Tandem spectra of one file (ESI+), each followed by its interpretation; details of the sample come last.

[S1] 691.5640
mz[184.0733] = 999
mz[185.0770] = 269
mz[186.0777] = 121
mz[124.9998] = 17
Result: Likely inorganic or metal-containing ion. A better scan would help confirm this. Observed at 17.2 min.

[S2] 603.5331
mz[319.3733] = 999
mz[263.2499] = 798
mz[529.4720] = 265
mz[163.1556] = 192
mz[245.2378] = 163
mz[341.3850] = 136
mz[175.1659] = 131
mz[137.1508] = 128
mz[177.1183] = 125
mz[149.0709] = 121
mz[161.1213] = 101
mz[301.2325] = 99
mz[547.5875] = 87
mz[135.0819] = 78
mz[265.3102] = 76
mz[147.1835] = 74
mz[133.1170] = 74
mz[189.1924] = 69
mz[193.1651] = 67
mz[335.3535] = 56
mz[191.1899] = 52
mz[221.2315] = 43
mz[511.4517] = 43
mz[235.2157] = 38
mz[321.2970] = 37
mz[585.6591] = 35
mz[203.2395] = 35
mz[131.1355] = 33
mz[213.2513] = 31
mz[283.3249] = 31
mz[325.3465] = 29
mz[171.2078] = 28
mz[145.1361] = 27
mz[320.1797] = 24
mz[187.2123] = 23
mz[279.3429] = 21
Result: Composition C39H71O4+; not identified further. A better scan would help confirm this. Some main peaks are unassigned, so the spectrum may be mixed. Observed at 17.5 min.

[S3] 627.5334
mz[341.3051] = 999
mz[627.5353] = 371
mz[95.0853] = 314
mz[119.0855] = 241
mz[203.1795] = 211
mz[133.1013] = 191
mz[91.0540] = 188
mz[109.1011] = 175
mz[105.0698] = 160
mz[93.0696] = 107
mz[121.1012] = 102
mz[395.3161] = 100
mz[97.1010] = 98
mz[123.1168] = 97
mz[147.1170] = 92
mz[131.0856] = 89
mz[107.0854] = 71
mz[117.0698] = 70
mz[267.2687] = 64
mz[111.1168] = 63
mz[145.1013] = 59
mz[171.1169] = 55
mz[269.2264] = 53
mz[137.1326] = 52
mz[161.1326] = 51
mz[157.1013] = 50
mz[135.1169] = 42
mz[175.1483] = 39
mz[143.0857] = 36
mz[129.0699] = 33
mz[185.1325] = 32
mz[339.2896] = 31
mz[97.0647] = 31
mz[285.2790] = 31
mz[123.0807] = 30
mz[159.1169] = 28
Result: Best ion formula, uncertain: C41H71O4+. Observed at 17.1 min.
Annotated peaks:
- m/z 627.5353 C41H71O4+ precursor
- m/z 395.3161 C24H43O4+
- m/z 341.3051 C21H41O3+
- m/z 269.2264 C20H29+
- m/z 267.2687 C18H35O+
- m/z 203.1795 C15H23+
- m/z 171.1169 C13H15+
- m/z 161.1326 C12H17+
- m/z 157.1013 C12H13+
- m/z 147.1170 C11H15+
- m/z 145.1013 C11H13+
- m/z 137.1326 C10H17+
- m/z 135.1169 C10H15+
- m/z 133.1013 C10H13+
- m/z 131.0856 C10H11+
- m/z 123.1168 C9H15+
- m/z 121.1012 C9H13+
- m/z 119.0855 C9H11+
- m/z 117.0698 C9H9+
- m/z 111.1168 C8H15+
- m/z 109.1011 C8H13+
- m/z 107.0854 C8H11+
- m/z 105.0698 C8H9+
- m/z 97.1010 C7H13+
- m/z 95.0853 C7H11+
- m/z 93.0696 C7H9+
- m/z 91.0540 C7H7+

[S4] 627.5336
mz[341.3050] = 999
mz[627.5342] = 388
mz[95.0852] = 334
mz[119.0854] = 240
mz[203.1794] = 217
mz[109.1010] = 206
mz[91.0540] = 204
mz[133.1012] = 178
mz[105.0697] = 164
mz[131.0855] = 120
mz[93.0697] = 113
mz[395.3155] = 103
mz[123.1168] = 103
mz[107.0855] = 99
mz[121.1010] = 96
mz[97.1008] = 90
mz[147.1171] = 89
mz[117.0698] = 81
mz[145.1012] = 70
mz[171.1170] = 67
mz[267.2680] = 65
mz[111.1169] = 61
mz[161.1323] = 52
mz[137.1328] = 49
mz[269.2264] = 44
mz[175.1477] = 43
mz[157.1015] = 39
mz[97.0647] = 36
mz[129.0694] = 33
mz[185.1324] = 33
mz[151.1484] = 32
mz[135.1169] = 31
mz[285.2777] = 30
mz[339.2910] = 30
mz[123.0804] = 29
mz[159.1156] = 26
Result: Best ion formula, uncertain: C41H71O4+. Observed at 17.4 min.
Annotated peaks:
- m/z 627.5342 C41H71O4+ precursor
- m/z 395.3155 C24H43O4+
- m/z 341.3050 C21H41O3+
- m/z 269.2264 C20H29+
- m/z 267.2680 C18H35O+
- m/z 203.1794 C15H23+
- m/z 175.1477 C13H19+
- m/z 171.1170 C13H15+
- m/z 161.1323 C12H17+
- m/z 147.1171 C11H15+
- m/z 145.1012 C11H13+
- m/z 137.1328 C10H17+
- m/z 133.1012 C10H13+
- m/z 131.0855 C10H11+
- m/z 123.1168 C9H15+
- m/z 121.1010 C9H13+
- m/z 119.0854 C9H11+
- m/z 117.0698 C9H9+
- m/z 111.1169 C8H15+
- m/z 109.1010 C8H13+
- m/z 107.0855 C8H11+
- m/z 105.0697 C8H9+
- m/z 97.1008 C7H13+
- m/z 95.0852 C7H11+
- m/z 93.0697 C7H9+
- m/z 91.0540 C7H7+

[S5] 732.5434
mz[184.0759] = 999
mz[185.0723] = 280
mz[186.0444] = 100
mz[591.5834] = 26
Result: Best ion formula, uncertain: C40H77NO8P+. What was isolated is the M+2 isotope of that ion. Observed at 17.0 min.

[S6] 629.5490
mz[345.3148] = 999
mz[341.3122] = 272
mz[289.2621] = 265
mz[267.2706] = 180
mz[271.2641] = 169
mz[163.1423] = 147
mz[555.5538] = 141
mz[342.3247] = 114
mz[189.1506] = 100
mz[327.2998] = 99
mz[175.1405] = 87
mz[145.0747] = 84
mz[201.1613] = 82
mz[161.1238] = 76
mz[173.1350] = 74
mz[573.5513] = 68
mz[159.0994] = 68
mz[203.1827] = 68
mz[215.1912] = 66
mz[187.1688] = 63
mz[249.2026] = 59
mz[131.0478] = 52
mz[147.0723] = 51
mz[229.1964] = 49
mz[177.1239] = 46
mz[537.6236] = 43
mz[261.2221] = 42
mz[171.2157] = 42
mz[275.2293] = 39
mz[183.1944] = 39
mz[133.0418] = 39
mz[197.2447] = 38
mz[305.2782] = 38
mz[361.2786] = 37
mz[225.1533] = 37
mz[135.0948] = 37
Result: Best ion formula, uncertain: C41H73O4+. Observed at 17.9 min.
Annotated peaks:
- m/z 345.3148 C24H41O+
- m/z 271.2641 C17H35O2+
- m/z 261.2221 C18H29O+
- m/z 187.1688 C11H23O2+

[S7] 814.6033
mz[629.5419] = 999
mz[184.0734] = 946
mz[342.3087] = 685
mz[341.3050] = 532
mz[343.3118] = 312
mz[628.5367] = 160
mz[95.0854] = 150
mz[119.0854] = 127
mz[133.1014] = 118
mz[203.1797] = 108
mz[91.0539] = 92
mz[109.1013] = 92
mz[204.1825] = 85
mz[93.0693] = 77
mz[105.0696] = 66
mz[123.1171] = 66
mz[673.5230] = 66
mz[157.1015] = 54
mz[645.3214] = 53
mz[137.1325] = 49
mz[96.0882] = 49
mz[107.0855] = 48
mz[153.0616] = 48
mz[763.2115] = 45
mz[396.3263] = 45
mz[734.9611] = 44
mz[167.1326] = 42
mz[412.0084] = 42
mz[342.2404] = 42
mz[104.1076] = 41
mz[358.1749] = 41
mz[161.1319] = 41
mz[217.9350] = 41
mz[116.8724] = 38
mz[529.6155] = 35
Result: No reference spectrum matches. Formula: undetermined. Low-mass fragments fit 157.1015 C12H13+, 133.1014 C10H13+, 123.1171 C9H15+, 119.0854 C9H11+, 109.1013 C8H13+, 105.0696 C8H9+, 95.0854 C7H11+, 93.0693 C7H9+, 91.0539 C7H7+. Observed at 17.6 min.

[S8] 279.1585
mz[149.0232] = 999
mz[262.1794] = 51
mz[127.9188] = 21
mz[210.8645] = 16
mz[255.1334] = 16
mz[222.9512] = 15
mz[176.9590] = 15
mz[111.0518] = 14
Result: C16H23O4+; most likely C16H22O4 as [M+H]+. No structure assigned. Observed at 17.1 min.
Possible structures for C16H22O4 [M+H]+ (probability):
- Diisobutyl phthalate, CC(C)COC(=O)c1ccccc1C(=O)OCC(C)C 29%
- Dibutyl phthalate, CCCCOC(=O)c1ccccc1C(=O)OCCCC 7%
- Octyl hydrogen phthalate, CCCCCCCCOC(=O)c1ccccc1C(=O)O 5%
- none of these 59%
Annotated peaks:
- m/z 149.0232 C8H5O3+ (loss of C8H18O)

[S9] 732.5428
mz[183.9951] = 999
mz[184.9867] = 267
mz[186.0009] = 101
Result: Best ion formula, uncertain: C40H77NO8P+. What was isolated is the M+2 isotope of that ion. Observed at 16.9 min.

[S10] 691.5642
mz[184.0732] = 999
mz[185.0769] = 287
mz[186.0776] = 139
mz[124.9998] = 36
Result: Best ion formula, uncertain: C38H78N2O6P+. What was isolated is the M+2 isotope of that ion. Observed at 17.4 min.

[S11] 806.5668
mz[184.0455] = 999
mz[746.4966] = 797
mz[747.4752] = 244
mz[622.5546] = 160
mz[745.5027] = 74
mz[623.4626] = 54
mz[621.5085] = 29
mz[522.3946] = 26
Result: Best ion formula, uncertain: C46H81NO8P+. A better scan would help confirm this. Observed at 17.7 min.

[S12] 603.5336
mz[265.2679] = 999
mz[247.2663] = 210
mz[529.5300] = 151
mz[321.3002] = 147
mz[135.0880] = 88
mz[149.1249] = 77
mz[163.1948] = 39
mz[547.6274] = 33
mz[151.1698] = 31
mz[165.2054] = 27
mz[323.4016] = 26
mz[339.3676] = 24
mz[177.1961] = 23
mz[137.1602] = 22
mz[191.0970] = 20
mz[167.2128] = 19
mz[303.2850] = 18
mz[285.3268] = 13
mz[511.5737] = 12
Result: Best ion formula, uncertain: C39H71O4+. A better scan would help confirm this. Some main peaks are unassigned, so the spectrum may be mixed. Observed at 17.1 min.

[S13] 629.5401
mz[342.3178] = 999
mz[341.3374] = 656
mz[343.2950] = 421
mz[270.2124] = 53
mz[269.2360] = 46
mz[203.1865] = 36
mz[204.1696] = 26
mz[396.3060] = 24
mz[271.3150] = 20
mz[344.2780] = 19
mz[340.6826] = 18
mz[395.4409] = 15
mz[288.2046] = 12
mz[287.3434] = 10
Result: Best ion formula, uncertain: C41H71O4+. What was isolated is the M+2 isotope of that ion. Observed at 17.2 min.

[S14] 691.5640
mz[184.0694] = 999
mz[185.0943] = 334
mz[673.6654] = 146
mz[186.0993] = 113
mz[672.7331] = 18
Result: Likely inorganic or metal-containing ion. A better scan would help confirm this. Observed at 17.2 min.

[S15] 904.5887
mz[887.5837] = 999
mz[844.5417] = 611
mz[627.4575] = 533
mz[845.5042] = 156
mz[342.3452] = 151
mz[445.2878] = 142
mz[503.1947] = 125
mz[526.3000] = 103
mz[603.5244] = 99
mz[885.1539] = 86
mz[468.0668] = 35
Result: Best ion formula, uncertain: C47H87NO13P+. A better scan would help confirm this. Observed at 17.3 min.
Annotated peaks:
- m/z 887.5837 C47H86NO12P+•
- m/z 844.5417 C45H81O12P+•
- m/z 627.4575 C32H68O9P+
- m/z 526.3000 C27H44NO9+

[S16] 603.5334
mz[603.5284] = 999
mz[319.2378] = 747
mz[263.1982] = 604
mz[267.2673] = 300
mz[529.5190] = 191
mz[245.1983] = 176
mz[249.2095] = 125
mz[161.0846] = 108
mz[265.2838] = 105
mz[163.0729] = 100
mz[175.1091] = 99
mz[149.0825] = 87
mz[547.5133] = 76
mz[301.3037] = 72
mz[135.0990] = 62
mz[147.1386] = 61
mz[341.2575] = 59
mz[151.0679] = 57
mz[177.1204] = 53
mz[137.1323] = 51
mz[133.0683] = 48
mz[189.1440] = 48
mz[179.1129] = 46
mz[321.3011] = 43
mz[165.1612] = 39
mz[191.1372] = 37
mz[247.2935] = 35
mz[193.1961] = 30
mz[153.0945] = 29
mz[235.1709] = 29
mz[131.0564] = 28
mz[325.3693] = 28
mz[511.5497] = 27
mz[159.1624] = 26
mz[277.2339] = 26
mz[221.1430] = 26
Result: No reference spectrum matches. Formula: undetermined. Low-mass fragments fit 147.1386 C8H19O2+, 137.1323 C10H17+. Observed at 17.4 min.

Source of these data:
Species: Homo sapiens
MS platform: LTQ Velos ETD
Method: LC-MS/MS lipidomics positive mode
Material: blood plasma
Clinical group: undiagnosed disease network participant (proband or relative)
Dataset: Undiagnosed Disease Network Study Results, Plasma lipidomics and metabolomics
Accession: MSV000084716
